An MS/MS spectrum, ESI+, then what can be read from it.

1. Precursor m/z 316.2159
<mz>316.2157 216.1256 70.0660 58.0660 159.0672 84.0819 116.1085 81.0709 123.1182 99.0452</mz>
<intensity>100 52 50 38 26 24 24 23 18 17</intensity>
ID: By mass alone: 70.0660 C4H8N+, 58.0660 C3H8N+. Possible markers: 70.0660 (proline immonium). Elutes at 208 s.

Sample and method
Organism: Mus musculus
Acquired on: Q Exactive
Data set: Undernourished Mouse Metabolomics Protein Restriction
